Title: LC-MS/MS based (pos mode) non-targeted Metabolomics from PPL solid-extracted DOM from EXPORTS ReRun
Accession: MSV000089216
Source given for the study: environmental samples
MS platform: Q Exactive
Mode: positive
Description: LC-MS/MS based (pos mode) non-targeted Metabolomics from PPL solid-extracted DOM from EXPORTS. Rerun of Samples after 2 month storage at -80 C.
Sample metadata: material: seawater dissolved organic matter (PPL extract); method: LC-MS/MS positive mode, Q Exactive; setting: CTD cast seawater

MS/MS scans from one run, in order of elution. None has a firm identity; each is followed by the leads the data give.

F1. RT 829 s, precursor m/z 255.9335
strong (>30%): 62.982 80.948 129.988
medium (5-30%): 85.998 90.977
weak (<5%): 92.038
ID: Reads as inorganic or metal-containing ion. Confidence 0.80.

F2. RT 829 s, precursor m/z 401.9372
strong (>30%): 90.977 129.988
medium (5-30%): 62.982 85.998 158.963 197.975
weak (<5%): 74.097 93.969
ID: Reads as inorganic or metal-containing ion. Confidence 0.80.

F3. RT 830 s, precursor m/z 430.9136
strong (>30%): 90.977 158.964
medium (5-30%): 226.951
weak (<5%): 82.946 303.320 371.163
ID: Likely salt cluster ion: C6H6O12Na7+. Confidence 0.84.

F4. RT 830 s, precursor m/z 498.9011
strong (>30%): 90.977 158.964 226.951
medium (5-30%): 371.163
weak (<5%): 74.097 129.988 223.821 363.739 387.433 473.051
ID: Likely salt cluster ion: C7H3O10F6Na6+. Confidence 0.96.

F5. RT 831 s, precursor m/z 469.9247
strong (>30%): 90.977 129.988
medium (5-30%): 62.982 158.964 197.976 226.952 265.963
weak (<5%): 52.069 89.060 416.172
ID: Reads as inorganic or metal-containing ion. Confidence 0.80.

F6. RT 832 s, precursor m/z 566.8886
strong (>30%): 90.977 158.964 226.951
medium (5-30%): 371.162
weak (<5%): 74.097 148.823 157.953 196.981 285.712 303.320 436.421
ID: Reads as inorganic or metal-containing ion. Confidence 0.80.

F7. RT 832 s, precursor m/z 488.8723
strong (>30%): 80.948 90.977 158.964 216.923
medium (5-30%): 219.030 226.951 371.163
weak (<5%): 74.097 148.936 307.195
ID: Reads as inorganic or metal-containing ion. Confidence 0.80.

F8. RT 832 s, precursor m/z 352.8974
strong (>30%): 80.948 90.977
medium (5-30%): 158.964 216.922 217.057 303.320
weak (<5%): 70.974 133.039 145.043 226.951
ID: Reads as inorganic or metal-containing ion. Confidence 0.80.

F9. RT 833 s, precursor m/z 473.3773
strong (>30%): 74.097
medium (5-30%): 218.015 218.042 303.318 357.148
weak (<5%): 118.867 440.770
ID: Fragments with one fitting formula: 74.097 C4H12N+. Ranked ion formulas (unconfirmed): C26H53N2O3S+ (52% of fragment height).

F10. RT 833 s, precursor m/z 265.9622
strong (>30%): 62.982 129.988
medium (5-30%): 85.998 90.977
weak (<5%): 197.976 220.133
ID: Reads as inorganic or metal-containing ion. Confidence 0.80.

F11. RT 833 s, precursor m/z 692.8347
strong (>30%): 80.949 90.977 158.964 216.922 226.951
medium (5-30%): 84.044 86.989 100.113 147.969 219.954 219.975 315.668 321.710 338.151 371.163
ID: Reads as inorganic or metal-containing ion. Confidence 0.80.

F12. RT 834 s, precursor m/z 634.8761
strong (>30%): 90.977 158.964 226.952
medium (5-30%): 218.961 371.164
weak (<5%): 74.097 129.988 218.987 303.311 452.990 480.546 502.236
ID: Reads as inorganic or metal-containing ion. Confidence 0.80.

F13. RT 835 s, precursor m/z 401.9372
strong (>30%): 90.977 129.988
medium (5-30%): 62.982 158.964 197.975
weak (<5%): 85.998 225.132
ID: Reads as inorganic or metal-containing ion. Confidence 0.80.

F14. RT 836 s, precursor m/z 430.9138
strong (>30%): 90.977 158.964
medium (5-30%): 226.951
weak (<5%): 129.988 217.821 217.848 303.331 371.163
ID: Likely salt cluster ion: C6H6O12Na7+. Confidence 0.84.

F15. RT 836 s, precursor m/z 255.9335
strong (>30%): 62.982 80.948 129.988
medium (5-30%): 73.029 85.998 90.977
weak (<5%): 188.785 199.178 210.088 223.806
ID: Reads as inorganic or metal-containing ion. Confidence 0.80.
